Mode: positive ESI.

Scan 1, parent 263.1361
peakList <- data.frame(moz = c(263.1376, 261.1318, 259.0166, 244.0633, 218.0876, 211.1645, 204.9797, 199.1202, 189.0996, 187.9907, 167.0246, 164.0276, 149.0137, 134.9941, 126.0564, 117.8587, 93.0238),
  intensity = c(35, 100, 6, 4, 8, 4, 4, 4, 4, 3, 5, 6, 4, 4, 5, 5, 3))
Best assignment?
Best ion formula, uncertain: C12H20N2NaO3+. This ion alone may not settle the call. tR 1.9 min.

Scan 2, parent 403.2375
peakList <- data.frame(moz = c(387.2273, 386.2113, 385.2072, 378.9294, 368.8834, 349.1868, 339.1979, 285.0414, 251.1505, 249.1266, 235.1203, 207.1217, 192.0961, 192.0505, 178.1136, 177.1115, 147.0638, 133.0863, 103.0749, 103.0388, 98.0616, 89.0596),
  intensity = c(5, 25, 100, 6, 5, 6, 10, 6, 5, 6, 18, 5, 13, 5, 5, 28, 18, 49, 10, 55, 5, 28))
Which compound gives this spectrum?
Probably not a sample metabolite as such: magnesium adduct ion, MgC14H36N4O6Na+. (p = 0.73). tR 2.6 min.

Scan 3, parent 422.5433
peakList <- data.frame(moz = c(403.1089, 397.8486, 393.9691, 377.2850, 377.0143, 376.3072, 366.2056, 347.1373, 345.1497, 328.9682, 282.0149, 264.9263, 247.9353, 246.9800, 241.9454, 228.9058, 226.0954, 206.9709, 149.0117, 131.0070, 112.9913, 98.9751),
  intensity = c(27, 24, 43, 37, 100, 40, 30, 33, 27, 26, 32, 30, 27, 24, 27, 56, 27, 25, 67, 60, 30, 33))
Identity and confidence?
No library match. Formula: undetermined. tR 1.6 min.

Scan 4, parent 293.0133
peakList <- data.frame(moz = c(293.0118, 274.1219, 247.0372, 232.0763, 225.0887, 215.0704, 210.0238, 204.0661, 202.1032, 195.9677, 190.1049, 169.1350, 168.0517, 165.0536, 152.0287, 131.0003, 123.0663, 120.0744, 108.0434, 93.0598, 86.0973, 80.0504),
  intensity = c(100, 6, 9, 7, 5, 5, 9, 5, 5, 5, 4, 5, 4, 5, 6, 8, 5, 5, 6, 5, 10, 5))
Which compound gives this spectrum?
Composition C9H10N4NaO2S2+; not identified further. This ion alone may not settle the call. tR 2.5 min.

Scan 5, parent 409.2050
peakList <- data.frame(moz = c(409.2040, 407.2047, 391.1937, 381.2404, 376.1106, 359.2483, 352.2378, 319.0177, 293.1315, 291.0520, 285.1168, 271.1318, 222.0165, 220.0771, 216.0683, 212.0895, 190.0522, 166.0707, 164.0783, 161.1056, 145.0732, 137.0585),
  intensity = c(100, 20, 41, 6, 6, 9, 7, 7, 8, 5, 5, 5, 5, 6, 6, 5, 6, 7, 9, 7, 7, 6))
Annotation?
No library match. Formula: undetermined. Losses from the precursor: H2O to 391.1937. tR 2.4 min.

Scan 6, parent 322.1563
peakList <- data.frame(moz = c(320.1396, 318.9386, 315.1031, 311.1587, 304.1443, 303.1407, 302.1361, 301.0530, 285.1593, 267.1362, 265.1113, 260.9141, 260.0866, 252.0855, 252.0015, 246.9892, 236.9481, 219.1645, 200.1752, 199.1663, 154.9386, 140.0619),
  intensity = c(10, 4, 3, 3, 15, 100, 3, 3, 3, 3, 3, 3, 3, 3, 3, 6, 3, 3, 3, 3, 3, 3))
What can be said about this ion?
Best ion formula, uncertain: C19H20N3O2+. A better scan would help confirm this. tR 2.0 min.

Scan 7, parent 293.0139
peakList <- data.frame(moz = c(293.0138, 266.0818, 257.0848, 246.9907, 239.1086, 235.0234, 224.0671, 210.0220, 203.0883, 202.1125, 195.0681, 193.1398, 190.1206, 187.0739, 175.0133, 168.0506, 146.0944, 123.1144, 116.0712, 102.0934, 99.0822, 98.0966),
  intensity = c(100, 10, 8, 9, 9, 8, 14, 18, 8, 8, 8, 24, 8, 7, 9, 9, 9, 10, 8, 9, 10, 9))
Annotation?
Composition C9H10N4NaO2S2+; not identified further. This ion alone may not settle the call. tR 2.5 min.

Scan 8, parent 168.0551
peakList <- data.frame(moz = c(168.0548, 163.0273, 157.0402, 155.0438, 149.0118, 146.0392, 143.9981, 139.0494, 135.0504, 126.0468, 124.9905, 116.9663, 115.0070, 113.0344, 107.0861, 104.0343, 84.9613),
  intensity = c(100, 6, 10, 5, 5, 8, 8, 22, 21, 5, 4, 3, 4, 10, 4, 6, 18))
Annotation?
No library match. Formula: undetermined. tR 2.2 min.

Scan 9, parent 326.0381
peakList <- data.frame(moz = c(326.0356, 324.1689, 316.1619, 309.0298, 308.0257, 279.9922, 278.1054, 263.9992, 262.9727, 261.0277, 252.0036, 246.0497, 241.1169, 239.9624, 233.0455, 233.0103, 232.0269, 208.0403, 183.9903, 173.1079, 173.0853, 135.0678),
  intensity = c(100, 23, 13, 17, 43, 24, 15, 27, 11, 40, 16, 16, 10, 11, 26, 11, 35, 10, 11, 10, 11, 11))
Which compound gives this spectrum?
Best ion formula, uncertain: C11H12N5O3S2+. A better scan would help confirm this. tR 2.1 min.

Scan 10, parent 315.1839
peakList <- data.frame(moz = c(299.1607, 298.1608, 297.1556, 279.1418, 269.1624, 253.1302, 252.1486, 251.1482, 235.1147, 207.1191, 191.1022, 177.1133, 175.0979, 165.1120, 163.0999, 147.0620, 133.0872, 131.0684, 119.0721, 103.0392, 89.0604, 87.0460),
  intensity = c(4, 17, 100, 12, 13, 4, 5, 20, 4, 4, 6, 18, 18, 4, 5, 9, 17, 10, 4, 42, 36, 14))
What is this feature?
Probably not a sample metabolite as such: magnesium adduct ion, MgC15H31O3S+. (p = 0.50). tR 2.2 min.

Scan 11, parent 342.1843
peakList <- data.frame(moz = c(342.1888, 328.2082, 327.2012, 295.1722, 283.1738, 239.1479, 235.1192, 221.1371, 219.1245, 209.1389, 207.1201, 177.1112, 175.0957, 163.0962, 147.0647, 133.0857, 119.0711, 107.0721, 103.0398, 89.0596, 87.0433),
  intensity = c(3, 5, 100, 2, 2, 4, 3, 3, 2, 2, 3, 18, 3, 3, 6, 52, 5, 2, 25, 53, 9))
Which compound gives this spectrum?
Probably not a sample metabolite as such: magnesium adduct ion, MgC18H28N3S+. (p = 0.64). tR 2.4 min.

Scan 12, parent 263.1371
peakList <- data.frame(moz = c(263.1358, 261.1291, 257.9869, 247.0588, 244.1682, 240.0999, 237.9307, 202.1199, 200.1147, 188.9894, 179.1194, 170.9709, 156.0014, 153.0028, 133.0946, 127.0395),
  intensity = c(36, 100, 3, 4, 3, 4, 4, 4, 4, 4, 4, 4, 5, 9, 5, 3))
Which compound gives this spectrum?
Best ion formula, uncertain: C12H20N2NaO3+. This ion alone may not settle the call. tR 1.9 min.

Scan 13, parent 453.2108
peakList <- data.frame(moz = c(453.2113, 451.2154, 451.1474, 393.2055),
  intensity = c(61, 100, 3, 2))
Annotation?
Best ion formula, uncertain: C18H38KO10+. This ion alone may not settle the call. Some main peaks are unassigned, so the spectrum may be mixed. tR 2.6 min.

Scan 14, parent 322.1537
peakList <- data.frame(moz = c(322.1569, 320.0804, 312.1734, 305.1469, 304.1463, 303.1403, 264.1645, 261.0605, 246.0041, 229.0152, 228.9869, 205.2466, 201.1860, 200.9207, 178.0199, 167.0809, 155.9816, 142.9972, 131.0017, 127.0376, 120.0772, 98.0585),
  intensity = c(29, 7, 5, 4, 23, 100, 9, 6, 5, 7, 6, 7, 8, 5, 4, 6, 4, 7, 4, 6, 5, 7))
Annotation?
Best ion formula, uncertain: C19H20N3O2+. A better scan would help confirm this. tR 2.0 min.

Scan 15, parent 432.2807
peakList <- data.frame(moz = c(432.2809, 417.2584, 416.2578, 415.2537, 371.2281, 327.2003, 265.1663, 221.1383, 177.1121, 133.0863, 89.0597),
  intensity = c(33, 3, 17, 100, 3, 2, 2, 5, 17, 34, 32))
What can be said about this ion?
Likely Nonaethylene glycol, OCCOCCOCCOCCOCCOCCOCCOCCOCCO (C18H38O10, [M+NH4]+). Class: Organooxygen compounds. (p = 0.87). tR 2.6 min.
Chance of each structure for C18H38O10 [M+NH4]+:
Nonaethylene glycol, OCCOCCOCCOCCOCCOCCOCCOCCOCCO (87%)
none of these (13%)
Peaks:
m/z 432.2809 C18H42NO10+ precursor
m/z 415.2537 C18H39O10+ (NH3 lost)
m/z 221.1383 C10H21O5+
m/z 177.1121 C8H17O4+
m/z 133.0863 C6H13O3+
m/z 89.0597 C4H9O2+

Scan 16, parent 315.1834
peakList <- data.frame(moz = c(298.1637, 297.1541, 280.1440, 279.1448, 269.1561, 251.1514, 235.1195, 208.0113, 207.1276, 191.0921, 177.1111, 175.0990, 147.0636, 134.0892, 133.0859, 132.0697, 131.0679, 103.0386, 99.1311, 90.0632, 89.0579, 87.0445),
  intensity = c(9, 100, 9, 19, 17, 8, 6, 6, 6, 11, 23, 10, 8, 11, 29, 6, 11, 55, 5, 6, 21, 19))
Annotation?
Probably not a sample metabolite as such: magnesium adduct ion, MgC15H31O3S+. (p = 0.50). tR 2.2 min.

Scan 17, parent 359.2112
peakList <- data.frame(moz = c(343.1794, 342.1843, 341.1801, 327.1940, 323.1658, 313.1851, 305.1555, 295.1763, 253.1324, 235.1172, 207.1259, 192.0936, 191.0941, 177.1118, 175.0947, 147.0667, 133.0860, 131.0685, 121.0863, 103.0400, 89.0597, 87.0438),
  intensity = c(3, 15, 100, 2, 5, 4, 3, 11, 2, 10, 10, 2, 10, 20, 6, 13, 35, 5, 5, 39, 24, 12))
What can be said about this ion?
Probably not a sample metabolite as such: magnesium adduct ion, MgC17H35O4S+. (p = 0.81). tR 2.4 min.

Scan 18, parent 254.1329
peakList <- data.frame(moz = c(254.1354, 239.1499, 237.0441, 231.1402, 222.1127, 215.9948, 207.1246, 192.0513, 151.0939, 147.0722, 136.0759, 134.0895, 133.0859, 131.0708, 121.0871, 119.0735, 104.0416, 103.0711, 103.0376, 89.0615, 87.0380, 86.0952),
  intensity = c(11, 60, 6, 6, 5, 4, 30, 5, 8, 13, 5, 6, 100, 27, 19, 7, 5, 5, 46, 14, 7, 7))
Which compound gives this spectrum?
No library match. Formula: undetermined. Low-mass fragments fit 136.0759 C8H10NO+, 86.0952 C5H12N+. tR 1.9 min.

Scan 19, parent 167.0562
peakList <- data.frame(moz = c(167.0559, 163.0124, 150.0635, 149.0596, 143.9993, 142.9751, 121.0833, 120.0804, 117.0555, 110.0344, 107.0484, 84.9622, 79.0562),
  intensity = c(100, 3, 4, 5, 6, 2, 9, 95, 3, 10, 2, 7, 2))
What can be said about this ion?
Best ion formula, uncertain: C6H7N4O2+. A better scan would help confirm this. tR 0.8 min.

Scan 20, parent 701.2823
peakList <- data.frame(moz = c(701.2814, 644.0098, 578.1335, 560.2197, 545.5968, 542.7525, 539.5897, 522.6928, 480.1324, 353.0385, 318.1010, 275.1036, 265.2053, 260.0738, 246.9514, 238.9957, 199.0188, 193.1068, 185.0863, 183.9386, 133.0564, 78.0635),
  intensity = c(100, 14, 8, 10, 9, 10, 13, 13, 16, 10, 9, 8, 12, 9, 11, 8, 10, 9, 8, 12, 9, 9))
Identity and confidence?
Best ion formula, uncertain: C27H50NaO19+. This ion alone may not settle the call. tR 2.0 min.

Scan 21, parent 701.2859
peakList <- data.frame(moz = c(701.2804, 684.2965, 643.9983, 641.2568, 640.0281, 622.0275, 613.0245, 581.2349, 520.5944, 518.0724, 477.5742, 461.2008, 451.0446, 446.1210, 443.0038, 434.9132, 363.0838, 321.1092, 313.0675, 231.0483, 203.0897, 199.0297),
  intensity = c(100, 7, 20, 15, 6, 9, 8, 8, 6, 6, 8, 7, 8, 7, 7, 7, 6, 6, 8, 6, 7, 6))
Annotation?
Best ion formula, uncertain: C27H50NaO19+. This ion alone may not settle the call. tR 2.0 min.

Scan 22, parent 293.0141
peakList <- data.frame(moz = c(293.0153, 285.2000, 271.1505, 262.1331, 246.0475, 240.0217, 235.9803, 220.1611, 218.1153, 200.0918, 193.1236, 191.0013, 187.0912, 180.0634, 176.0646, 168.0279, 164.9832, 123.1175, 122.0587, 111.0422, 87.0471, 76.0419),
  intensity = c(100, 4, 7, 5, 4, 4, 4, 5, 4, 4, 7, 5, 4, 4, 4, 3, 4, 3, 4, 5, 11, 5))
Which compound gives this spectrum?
Composition C9H10N4NaO2S2+; not identified further. This ion alone may not settle the call. tR 2.6 min.

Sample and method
Organism: Homo sapiens
Acquired on: maXis
Preparation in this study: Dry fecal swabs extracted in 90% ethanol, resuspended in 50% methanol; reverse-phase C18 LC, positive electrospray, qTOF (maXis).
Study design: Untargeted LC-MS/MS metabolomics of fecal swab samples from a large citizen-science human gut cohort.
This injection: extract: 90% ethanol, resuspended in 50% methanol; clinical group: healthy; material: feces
Data set: AmericanGut3K dataset
Keywords: Fecal
Repository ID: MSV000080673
